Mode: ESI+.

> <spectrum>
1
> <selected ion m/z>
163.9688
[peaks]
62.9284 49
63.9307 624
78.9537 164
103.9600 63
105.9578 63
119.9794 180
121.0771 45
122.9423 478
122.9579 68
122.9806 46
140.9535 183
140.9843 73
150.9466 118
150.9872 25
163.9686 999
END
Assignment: Likely inorganic or metal-containing ion. Confidence 0.80. Retention time: 6.5 min.

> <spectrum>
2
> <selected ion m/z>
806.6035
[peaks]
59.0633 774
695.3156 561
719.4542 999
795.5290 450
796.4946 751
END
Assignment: Tentative composition C47H85NO7P+. Retention time: 6.5 min.

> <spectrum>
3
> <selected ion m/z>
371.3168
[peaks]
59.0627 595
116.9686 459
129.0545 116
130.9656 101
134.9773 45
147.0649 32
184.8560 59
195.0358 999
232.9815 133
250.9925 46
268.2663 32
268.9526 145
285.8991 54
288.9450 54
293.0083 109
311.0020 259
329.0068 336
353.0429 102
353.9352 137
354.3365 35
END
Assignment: Tentative composition C22H43O4+. This spectrum alone may not be enough to confirm it. Some main peaks are unassigned, so the spectrum may be mixed. Retention time: 6.9 min.

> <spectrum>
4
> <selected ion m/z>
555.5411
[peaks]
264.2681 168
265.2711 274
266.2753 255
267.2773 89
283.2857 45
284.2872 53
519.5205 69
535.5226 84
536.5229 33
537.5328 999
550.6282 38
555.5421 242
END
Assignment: Neutral losses: H2O to 537.5328. Formula candidates: C34H71N2O3+ (41% of fragment height). Top candidate: [M+H]+ of C34H70N2O3. If C34H71N2O3+: fragment formulas: 537.5328 C34H69N2O2+, 264.2681 C18H34N+. Retention time: 7.3 min.

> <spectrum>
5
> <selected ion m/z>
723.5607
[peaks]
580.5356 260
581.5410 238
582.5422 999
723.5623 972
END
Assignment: Neutral losses: C2H8NO4P to 582.5422. Formula candidates: C38H80N2O8P+ (91% of fragment height). Retention time: 7.4 min.

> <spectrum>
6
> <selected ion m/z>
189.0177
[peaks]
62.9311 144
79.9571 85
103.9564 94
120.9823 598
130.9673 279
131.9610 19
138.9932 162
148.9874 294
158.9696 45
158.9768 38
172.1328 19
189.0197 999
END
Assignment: Likely inorganic or metal-containing ion. Confidence 0.80. Retention time: 7.7 min.

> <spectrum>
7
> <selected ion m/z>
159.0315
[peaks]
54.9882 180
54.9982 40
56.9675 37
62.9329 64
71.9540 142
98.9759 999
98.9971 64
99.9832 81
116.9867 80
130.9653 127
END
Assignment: Likely inorganic or metal-containing ion. Confidence 0.80. Retention time: 7.7 min.

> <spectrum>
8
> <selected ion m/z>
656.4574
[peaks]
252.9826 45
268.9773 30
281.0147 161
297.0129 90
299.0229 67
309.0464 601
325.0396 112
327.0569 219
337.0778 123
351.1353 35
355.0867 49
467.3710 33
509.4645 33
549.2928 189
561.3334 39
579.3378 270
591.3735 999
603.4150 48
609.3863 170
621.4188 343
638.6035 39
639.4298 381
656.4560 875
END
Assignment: Neutral losses: NH3 to 639.4298, H2O + NH3 to 621.4188. Retention time: 8.0 min.

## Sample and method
Sample metadata: run type: standard; method: positive ion mode; material: lipid standards
Project: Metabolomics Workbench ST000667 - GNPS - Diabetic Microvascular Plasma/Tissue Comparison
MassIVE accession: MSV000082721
